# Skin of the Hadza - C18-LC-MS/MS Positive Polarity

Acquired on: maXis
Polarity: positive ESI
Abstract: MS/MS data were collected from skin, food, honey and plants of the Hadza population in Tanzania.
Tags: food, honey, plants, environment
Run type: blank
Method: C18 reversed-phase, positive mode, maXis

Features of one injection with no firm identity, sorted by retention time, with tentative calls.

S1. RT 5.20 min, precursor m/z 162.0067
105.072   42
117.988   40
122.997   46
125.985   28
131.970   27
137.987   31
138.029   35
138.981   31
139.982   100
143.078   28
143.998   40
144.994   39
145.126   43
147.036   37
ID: Precursor loses 2 H2O to 125.985.

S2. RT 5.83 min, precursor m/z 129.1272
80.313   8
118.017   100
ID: Tentative composition C8H17O+. A better scan would help confirm this.

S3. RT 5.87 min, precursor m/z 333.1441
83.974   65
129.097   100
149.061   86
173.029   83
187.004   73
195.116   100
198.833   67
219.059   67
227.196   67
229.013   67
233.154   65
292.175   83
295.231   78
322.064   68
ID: No annotation.

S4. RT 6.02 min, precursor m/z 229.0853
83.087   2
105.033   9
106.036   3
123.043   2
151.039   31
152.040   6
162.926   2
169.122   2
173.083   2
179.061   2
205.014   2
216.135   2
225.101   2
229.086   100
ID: C14H13O3+; most likely C14H12O3 as [M+H]+. No structure assigned.
Chance of each structure for C14H12O3 [M+H]+: Salicylic acid p-tolyl ester, Cc1ccc(OC(=O)c2ccccc2O)cc1, p=0.15 | oxybenzone, COc1ccc(C(=O)c2ccccc2)c(O)c1, p=0.11 | other, p=0.74
Assigned peaks: 105.033: C7H5O+ | 151.039: C8H7O3+ (C6H6 lost) | 229.086: C14H13O3+ precursor

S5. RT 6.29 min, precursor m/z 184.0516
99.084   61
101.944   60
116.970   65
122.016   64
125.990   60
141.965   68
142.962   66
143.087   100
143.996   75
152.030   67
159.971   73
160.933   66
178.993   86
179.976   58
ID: No confident match or formula.

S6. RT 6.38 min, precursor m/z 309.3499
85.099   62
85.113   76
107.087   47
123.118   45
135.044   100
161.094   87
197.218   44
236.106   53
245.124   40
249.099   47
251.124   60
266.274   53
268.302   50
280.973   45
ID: Low-mass fragments fit 107.087 C8H11+.

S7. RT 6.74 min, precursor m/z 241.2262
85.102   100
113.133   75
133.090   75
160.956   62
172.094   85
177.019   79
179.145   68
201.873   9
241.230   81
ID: Low-mass fragments fit 113.133 C8H17+.

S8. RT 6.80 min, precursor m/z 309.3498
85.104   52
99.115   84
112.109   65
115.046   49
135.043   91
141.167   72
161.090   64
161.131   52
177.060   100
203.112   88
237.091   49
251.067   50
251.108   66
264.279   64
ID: Not annotated.

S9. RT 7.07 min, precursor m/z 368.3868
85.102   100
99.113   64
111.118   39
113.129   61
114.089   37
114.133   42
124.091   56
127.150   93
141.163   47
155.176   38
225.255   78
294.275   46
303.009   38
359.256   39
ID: Low-mass fragments fit 141.163 C10H21+, 111.118 C8H15+, 85.102 C6H13+.

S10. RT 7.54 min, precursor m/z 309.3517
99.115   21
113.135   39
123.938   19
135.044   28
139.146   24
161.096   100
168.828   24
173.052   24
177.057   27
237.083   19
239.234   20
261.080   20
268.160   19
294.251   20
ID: Unassigned.

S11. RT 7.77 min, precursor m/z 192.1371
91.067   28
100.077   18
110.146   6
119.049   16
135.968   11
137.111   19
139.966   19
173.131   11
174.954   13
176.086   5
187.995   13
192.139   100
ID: The ion is C12H18NO+. A better scan would help confirm this.

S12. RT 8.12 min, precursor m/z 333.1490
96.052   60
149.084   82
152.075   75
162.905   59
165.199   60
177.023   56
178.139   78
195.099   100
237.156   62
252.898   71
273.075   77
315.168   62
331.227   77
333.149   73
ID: The ion is C20H22NaO3+. Another ion of the same compound would help confirm this. Some main peaks are unassigned, so the spectrum may be mixed.

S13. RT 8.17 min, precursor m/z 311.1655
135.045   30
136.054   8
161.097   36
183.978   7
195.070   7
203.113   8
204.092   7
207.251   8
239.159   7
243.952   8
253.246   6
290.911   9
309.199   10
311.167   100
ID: Tentatively Avobenzone, COc1ccc(C(=O)CC(=O)c2ccc(C(C)(C)C)cc2)cc1 (C20H22O3, [M+H]+).

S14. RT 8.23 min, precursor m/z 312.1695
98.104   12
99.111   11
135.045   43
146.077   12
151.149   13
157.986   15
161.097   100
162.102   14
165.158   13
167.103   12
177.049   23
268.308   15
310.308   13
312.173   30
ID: Tentative composition C20H23O3+. What was isolated is the M+1 isotope of that ion.

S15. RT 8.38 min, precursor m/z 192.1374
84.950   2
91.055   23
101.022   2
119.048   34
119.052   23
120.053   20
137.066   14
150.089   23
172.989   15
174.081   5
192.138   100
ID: Tentative composition C12H18NO+.

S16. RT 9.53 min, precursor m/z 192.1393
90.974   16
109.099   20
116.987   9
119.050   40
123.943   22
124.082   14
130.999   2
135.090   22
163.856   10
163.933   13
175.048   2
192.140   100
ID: Tentative composition C12H18NO+.
